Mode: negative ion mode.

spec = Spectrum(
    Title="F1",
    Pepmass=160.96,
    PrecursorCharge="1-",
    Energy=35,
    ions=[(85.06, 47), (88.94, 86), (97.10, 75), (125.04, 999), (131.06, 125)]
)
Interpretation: The ion is C6H3Cl2O-. Possibly formed in the source. RT = 36.6 min

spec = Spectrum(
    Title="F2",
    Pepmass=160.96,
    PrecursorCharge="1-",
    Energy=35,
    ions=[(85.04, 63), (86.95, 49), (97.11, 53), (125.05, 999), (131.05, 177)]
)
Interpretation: The ion is C6H3Cl2O-. A better scan would help confirm this. RT = 37.0 min

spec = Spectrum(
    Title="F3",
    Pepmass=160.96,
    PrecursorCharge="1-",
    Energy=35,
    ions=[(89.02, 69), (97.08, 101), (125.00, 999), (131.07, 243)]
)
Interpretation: The ion is C6H3Cl2O-. A better scan would help confirm this. RT = 36.9 min

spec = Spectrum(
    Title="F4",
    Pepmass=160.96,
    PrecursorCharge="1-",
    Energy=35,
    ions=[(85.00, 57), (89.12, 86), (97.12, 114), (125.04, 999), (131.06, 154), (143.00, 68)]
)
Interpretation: The ion is C6H3Cl2O-. A better scan would help confirm this. RT = 37.0 min

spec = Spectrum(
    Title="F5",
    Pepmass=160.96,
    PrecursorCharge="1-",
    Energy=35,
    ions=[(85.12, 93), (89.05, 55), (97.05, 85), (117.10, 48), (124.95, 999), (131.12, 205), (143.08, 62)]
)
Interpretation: The ion is C6H3Cl2O-. A better scan would help confirm this. RT = 36.9 min

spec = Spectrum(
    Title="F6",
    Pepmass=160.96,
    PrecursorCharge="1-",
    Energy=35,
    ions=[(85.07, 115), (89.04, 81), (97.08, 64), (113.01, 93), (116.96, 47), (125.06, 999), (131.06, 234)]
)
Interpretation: The ion is C6H3Cl2O-. A better scan would help confirm this. RT = 37.0 min

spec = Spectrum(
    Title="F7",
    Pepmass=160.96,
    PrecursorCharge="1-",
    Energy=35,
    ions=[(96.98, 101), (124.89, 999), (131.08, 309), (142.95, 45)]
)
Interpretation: Tentative composition C6H3Cl2O-. A better scan would help confirm this. RT = 36.9 min

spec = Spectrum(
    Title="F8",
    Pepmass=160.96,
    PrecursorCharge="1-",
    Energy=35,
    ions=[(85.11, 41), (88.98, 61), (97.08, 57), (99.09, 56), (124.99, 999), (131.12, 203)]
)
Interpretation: The ion is C6H3Cl2O-. Possibly formed in the source. RT = 36.6 min

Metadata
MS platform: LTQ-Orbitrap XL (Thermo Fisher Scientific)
Run details: blank or medium control
Data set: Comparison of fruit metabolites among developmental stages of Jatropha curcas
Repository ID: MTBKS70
